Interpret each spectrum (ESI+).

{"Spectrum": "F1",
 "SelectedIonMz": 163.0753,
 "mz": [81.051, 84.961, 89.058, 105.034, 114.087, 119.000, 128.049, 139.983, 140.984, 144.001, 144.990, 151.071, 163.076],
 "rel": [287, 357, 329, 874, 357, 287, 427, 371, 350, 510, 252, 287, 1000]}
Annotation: Best ion formula, uncertain: C10H11O2+. Some main peaks are unassigned, so the spectrum may be mixed. RT 4.6 min.

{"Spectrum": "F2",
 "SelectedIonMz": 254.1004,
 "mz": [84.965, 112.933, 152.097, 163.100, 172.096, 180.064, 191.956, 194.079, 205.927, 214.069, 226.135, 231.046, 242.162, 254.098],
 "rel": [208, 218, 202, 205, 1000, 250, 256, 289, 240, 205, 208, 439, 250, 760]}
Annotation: Best ion formula, uncertain: C10H17NNaO5+. A better scan would help confirm this. Some main peaks are unassigned, so the spectrum may be mixed. RT 4.7 min.

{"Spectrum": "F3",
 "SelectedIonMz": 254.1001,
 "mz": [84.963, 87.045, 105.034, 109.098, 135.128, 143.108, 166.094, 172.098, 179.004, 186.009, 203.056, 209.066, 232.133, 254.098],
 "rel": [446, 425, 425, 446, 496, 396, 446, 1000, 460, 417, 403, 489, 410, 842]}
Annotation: Best ion formula, uncertain: C10H17NNaO5+. A better scan would help confirm this. Some main peaks are unassigned, so the spectrum may be mixed. RT 4.8 min.

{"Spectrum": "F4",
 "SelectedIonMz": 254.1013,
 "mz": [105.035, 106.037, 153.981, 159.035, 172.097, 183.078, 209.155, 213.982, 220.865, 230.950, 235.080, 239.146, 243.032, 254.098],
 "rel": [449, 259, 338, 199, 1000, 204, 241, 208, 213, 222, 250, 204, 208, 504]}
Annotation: The ion is C10H17NNaO5+. A better scan would help confirm this. Some main peaks are unassigned, so the spectrum may be mixed. RT 4.0 min.

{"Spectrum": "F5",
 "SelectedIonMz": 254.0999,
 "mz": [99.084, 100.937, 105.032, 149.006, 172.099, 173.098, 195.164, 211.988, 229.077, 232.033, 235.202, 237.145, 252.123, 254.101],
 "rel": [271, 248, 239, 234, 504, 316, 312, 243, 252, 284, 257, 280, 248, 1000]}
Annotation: Best ion formula, uncertain: C10H17NNaO5+. A better scan would help confirm this. Some main peaks are unassigned, so the spectrum may be mixed. RT 4.6 min.

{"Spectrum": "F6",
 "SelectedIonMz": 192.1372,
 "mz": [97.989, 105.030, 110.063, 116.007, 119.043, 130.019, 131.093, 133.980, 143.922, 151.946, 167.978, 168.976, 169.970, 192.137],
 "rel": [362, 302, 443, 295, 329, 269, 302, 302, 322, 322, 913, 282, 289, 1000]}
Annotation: Best ion formula, uncertain: C12H18NO+. A better scan would help confirm this. Some main peaks are unassigned, so the spectrum may be mixed. RT 4.4 min.

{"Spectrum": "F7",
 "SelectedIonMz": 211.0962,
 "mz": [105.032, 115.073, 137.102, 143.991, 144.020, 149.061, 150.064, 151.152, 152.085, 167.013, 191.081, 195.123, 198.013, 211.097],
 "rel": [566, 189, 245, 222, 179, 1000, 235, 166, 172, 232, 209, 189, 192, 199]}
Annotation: Best ion formula, uncertain: C11H15O4+. A better scan would help confirm this. Some main peaks are unassigned, so the spectrum may be mixed. RT 4.5 min.

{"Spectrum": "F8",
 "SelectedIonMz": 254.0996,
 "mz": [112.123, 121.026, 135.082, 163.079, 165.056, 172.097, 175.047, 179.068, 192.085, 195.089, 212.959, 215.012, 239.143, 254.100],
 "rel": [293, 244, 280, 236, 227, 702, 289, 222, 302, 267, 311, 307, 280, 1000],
 "assignment": ["", "C5H6NaO2+", "C9H11O+", "", "C9H9O3+ loss of CH8NNaO2", "C8H14NO3+ loss of C2H3NaO2", "", "C8H12NaO3+ loss of C2H5NO2", "C7H14NO5+ loss of C3H3Na", "", "", "", "", "C10H17NNaO5+ (precursor)"]}
Annotation: [M+Na]+ of C10H17NO5; best candidate, uncertain: 2-[acetyl(2-acetyloxyethyl)amino]ethyl acetate, CC(=O)OCCN(CCOC(C)=O)C(C)=O. A better scan would help confirm this. (p = 0.51). RT 4.5 min.
Candidates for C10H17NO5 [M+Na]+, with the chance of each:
- 2-[acetyl(2-acetyloxyethyl)amino]ethyl acetate, CC(=O)OCCN(CCOC(C)=O)C(C)=O 0.51
- none of these 0.49

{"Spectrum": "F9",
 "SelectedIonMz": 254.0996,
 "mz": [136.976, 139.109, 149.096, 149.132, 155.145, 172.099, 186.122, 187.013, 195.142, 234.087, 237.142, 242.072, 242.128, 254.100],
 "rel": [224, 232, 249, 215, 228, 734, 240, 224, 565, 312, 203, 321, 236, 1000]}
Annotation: Best ion formula, uncertain: C10H17NNaO5+. A better scan would help confirm this. Some main peaks are unassigned, so the spectrum may be mixed. RT 4.7 min.

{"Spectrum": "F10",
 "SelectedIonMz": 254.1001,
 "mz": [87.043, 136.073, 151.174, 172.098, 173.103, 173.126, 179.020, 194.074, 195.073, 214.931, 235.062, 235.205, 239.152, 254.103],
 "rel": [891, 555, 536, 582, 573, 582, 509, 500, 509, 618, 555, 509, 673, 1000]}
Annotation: By mass alone: 87.043 C4H7O2+. RT 4.8 min.

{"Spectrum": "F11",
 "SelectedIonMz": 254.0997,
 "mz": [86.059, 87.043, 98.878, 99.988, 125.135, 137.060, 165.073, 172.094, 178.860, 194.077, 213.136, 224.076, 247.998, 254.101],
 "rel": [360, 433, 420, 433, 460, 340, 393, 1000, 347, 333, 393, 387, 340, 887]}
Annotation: Best ion formula, uncertain: C10H17NNaO5+. A better scan would help confirm this. RT 4.2 min.

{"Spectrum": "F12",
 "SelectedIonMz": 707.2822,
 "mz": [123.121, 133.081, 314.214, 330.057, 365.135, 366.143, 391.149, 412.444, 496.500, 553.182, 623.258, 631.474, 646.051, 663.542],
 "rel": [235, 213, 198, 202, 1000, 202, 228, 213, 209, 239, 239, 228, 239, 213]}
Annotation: The ion is C40H44NaO10+. This ion alone may not settle the call. Some main peaks are unassigned, so the spectrum may be mixed. RT 4.2 min.

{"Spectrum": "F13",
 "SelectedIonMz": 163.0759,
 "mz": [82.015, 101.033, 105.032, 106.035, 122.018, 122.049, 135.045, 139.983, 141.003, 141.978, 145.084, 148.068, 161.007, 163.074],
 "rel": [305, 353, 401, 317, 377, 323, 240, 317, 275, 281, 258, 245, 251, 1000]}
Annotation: Best ion formula, uncertain: C10H11O2+. May be an in-source fragment. Some main peaks are unassigned, so the spectrum may be mixed. RT 4.5 min.

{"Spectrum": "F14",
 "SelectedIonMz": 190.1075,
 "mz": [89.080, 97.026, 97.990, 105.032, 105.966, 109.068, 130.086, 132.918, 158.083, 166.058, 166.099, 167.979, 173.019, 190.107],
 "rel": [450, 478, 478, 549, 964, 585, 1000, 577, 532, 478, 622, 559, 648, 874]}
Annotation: Best ion formula, uncertain: C8H16NO4+. Some main peaks are unassigned, so the spectrum may be mixed. RT 4.5 min.

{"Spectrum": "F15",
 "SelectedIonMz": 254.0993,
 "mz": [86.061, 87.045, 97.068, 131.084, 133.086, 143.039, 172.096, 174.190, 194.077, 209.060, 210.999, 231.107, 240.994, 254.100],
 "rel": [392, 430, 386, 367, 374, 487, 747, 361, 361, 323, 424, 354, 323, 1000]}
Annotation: Best ion formula, uncertain: C10H17NNaO5+. A better scan would help confirm this. Some main peaks are unassigned, so the spectrum may be mixed. RT 4.1 min.

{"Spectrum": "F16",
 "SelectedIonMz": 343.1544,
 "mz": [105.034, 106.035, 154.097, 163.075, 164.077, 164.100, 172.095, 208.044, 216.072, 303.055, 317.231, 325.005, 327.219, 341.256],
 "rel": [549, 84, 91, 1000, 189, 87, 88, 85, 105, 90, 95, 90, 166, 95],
 "assignment": ["C7H5O+", "", "", "C10H11O2+", "", "", "", "", "", "", "", "", "", ""]}
Annotation: Tentatively Di(propylene glycol) dibenzoate, CC(COCC(C)OC(=O)c1ccccc1)OC(=O)c1ccccc1 or a related isomer (C20H22O5, [M+H]+). (p = 0.60). RT 4.4 min.
Candidates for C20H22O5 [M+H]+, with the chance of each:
- Di(propylene glycol) dibenzoate, CC(COCC(C)OC(=O)c1ccccc1)OC(=O)c1ccccc1 0.43
- 2-(2-benzoyloxypropoxy)propyl benzoate, CC(COC(=O)c1ccccc1)OCC(C)OC(=O)c1ccccc1 0.20
- 3-(3-benzoyloxypropoxy)propyl benzoate, O=C(OCCCOCCCOC(=O)c1ccccc1)c1ccccc1 0.10
- none of these 0.27

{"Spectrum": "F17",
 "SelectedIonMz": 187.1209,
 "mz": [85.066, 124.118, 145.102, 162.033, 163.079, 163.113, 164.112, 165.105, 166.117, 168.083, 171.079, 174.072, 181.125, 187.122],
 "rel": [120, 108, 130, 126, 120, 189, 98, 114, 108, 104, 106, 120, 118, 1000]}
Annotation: Best ion formula, uncertain: C10H16N2Na+. This ion alone may not settle the call. RT 4.3 min.

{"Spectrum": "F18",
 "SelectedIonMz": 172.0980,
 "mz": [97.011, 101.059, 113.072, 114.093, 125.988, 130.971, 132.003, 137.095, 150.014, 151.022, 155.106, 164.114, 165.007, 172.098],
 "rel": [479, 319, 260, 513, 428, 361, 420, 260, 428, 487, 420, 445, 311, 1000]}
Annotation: Best ion formula, uncertain: C8H14NO3+. A better scan would help confirm this. Some main peaks are unassigned, so the spectrum may be mixed. RT 4.2 min.

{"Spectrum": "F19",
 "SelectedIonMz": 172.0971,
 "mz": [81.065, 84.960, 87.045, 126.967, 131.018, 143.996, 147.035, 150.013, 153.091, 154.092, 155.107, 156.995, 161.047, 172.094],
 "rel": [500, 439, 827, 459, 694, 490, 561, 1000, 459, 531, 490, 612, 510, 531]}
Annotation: By mass alone: 87.045 C4H7O2+. RT 3.9 min.

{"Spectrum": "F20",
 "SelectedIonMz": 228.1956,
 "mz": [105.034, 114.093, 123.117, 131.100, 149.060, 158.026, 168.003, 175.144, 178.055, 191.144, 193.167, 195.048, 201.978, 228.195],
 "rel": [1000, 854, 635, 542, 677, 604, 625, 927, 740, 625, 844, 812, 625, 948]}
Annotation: Best ion formula, uncertain: C13H26NO2+. Some main peaks are unassigned, so the spectrum may be mixed. RT 4.5 min.

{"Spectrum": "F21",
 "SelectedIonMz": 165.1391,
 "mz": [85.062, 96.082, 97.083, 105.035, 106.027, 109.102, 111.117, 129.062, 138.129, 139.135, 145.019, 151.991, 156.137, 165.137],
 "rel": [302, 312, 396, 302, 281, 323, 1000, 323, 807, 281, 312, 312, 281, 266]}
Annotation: Likely formula C10H16N2 ([M+H]+, ion C10H17N2+). Some main peaks are unassigned, so the spectrum may be mixed. RT 4.4 min.

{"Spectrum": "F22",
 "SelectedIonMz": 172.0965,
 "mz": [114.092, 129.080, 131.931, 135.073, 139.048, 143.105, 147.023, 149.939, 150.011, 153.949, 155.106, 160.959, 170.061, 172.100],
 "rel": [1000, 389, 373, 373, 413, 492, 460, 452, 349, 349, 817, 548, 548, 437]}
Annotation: Best ion formula, uncertain: C8H14NO3+. A better scan would help confirm this. Some main peaks are unassigned, so the spectrum may be mixed. RT 4.7 min.

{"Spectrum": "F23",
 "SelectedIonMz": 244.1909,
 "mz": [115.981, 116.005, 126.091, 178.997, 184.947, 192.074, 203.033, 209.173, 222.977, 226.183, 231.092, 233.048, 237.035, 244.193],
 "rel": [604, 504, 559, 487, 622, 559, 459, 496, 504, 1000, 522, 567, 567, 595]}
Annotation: Best ion formula, uncertain: C13H26NO3+. Some main peaks are unassigned, so the spectrum may be mixed. RT 4.2 min.

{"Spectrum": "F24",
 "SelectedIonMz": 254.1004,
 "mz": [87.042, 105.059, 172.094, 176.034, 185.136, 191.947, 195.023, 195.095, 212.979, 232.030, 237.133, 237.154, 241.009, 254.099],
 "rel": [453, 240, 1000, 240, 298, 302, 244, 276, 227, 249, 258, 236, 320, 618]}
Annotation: Best ion formula, uncertain: C10H17NNaO5+. Some main peaks are unassigned, so the spectrum may be mixed. RT 4.8 min.

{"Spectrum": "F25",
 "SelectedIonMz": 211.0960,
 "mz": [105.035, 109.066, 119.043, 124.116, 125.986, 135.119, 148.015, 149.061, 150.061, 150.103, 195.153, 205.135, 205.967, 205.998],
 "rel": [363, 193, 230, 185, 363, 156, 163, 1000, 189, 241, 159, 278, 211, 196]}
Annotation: By mass alone: 109.066 C7H9O+. RT 4.4 min.

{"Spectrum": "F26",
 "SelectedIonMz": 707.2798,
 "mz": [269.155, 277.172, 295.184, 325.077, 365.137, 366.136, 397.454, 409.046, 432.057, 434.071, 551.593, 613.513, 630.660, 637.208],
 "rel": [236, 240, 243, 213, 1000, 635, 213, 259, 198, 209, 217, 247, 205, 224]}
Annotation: Best ion formula, uncertain: C40H44NaO10+. This ion alone may not settle the call. Some main peaks are unassigned, so the spectrum may be mixed. RT 4.1 min.

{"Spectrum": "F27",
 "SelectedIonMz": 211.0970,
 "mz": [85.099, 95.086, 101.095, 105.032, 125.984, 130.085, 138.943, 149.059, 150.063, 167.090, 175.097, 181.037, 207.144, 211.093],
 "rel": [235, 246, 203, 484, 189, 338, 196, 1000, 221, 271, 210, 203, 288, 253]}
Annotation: Likely formula C11H14O4 ([M+H]+, ion C11H15O4+). Some main peaks are unassigned, so the spectrum may be mixed. RT 4.7 min.

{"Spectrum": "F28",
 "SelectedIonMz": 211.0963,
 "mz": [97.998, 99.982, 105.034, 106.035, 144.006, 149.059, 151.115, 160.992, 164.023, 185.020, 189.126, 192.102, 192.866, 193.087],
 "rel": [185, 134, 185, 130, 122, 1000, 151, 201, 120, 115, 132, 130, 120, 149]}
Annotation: Best ion formula, uncertain: C11H15O4+. Some main peaks are unassigned, so the spectrum may be mixed. RT 4.6 min.

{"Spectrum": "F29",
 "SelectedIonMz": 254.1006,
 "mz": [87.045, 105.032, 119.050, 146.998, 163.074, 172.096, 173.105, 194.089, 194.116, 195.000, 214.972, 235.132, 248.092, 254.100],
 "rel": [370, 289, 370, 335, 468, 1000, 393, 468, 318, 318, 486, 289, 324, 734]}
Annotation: Best ion formula, uncertain: C10H17NNaO5+. A better scan would help confirm this. RT 4.7 min.

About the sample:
Organism: Homo sapiens
MS platform: maXis (Bruker Daltonics maXis series)
Preparation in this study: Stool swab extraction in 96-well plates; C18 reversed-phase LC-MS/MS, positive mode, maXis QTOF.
Run details: material: human stool
Project: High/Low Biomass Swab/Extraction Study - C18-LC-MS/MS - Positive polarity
